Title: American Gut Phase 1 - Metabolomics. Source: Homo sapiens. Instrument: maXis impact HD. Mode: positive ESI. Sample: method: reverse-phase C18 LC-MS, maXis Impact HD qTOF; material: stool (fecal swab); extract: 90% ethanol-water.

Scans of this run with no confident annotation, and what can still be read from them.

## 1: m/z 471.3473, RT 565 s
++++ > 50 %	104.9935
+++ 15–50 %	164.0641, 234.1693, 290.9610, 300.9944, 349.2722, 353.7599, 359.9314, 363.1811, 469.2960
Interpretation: Best ion formula, uncertain: C30H47O4+. This scan alone may not settle the call.

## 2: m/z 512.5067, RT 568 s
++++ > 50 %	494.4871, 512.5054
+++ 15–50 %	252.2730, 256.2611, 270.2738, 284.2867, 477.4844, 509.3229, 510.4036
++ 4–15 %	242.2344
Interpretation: Composition C32H66NO3+; not identified further. This scan alone may not settle the call. Much of the strong signal is not assigned to this ion.

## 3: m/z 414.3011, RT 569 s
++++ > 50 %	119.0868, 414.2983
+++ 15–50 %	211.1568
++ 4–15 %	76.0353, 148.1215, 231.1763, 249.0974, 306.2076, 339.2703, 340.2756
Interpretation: Composition C26H40NO3+; not identified further. This scan alone may not settle the call.

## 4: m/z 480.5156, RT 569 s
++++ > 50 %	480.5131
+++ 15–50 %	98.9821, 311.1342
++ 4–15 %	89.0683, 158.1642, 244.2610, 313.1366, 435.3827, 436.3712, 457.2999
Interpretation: Best ion formula, uncertain: C32H66NO+. This scan alone may not settle the call.

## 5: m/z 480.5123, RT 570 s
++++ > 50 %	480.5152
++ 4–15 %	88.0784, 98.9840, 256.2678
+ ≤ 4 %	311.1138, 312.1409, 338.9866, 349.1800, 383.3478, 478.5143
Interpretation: Best ion formula, uncertain: C32H66NO+. This scan alone may not settle the call.

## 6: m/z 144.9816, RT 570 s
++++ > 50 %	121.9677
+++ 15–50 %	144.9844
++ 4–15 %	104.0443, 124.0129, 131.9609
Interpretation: Best ion formula, uncertain: C2H7ClO3P+. This scan alone may not settle the call. Much of the strong signal is not assigned to this ion.

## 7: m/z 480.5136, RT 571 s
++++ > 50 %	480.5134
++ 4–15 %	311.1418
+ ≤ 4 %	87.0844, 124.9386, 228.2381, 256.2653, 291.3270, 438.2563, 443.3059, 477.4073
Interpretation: Best ion formula, uncertain: C32H66NO+. This scan alone may not settle the call.

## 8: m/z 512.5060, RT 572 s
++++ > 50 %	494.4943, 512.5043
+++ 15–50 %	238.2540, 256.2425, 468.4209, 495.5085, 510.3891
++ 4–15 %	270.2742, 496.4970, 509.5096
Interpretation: Composition C32H66NO3+; not identified further. This scan alone may not settle the call.

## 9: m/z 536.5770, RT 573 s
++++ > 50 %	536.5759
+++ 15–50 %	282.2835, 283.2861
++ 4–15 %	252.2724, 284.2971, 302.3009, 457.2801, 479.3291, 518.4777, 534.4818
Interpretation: Best ion formula, uncertain: C36H74NO+.

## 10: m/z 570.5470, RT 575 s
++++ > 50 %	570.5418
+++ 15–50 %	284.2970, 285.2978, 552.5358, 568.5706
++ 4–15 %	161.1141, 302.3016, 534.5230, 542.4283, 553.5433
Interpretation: C35H72NO4+; most likely C35H71NO4 as [M+H]+. No structure assigned.

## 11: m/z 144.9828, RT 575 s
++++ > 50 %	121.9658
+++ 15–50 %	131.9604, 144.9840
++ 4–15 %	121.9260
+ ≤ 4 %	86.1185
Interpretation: Best ion formula, uncertain: C5H2N2NaS+. Much of the strong signal is not assigned to this ion.

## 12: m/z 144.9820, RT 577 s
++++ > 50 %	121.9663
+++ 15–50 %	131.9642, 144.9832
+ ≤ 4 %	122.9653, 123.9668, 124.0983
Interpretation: Reads as inorganic or metal-containing ion. (p = 0.80)

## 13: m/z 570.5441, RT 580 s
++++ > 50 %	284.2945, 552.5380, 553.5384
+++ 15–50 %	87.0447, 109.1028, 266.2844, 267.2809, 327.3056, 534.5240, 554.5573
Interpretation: Mass differences fit 2 H2O to 534.5240. Small ions: 87.0447 C4H7O2+. Formula: undetermined. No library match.

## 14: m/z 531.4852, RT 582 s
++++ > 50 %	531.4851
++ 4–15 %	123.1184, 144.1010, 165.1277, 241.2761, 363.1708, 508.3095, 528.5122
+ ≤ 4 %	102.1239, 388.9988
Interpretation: Best ion formula, uncertain: C32H64N2NaO2+. This ion alone may not settle the call.

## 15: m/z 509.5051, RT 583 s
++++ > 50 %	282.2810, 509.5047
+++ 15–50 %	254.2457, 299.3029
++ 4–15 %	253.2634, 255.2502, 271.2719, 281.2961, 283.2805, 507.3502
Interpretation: Best ion formula, uncertain: C32H65N2O2+. This scan alone may not settle the call.
